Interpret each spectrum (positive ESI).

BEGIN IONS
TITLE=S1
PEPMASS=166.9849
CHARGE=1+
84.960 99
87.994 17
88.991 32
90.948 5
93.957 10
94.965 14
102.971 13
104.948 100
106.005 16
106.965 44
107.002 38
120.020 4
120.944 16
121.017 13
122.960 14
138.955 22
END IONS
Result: Reads as inorganic or metal-containing ion. Retention 11.1 min.

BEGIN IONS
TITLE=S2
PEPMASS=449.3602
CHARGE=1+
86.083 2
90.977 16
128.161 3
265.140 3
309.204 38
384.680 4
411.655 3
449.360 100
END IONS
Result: Likely formula C26H50O4 ([M+Na]+, ion C26H50NaO4+). This scan alone may not settle the call. Retention 11.2 min.
Ranked candidates for C26H50O4 [M+Na]+: bis(8-methylnonyl) hexanedioate, CC(C)CCCCCCCOC(=O)CCCCC(=O)OCCCCCCCC(C)C 0.08; didecyl hexanedioate, CCCCCCCCCCOC(=O)CCCCC(=O)OCCCCCCCCCC 0.04; bis(2-propylheptyl) hexanedioate, CCCCCC(CCC)COC(=O)CCCCC(=O)OCC(CCC)CCCCC 0.03; other 0.85

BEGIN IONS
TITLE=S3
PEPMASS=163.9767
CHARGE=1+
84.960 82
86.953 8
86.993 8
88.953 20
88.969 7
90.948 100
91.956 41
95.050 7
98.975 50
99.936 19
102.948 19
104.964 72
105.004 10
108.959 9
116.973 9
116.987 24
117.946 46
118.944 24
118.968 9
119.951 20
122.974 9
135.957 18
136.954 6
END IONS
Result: Reads as inorganic or metal-containing ion. Retention 11.2 min.

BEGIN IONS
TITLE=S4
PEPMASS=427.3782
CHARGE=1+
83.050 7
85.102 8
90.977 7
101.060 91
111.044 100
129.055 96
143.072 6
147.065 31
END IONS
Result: Likely formula C26H50O4 ([M+H]+, ion C26H51O4+). Class: Fatty Acyls. Retention 11.2 min.
Ranked candidates for C26H50O4 [M+H]+: bis(8-methylnonyl) hexanedioate, CC(C)CCCCCCCOC(=O)CCCCC(=O)OCCCCCCCC(C)C 0.21; didecyl hexanedioate, CCCCCCCCCCOC(=O)CCCCC(=O)OCCCCCCCCCC 0.08; bis(5-methyl-2-propan-2-ylhexyl) hexanedioate, CC(C)CCC(COC(=O)CCCCC(=O)OCC(CCC(C)C)C(C)C)C(C)C 0.03; other 0.68

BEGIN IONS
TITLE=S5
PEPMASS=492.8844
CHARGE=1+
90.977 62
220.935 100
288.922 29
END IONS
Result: Reads as inorganic or metal-containing ion. Retention 11.2 min.

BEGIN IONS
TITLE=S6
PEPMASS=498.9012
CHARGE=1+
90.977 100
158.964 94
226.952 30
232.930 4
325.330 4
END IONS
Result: Reads as salt cluster ion (C7H3O10F6Na6+). Retention 11.2 min.

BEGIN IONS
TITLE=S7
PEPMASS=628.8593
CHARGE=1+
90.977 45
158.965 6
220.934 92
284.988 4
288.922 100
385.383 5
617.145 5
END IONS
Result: Reads as inorganic or metal-containing ion. Retention 11.2 min.

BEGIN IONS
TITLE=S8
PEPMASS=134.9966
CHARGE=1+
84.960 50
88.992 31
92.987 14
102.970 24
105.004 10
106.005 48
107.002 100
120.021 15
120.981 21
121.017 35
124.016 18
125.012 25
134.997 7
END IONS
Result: Reads as calcium adduct ion (CaC2H7O4+). Retention 11.2 min.

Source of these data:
Instrument: Thermo Fusion
Run details: run type: standard; material: metabolite standards
Data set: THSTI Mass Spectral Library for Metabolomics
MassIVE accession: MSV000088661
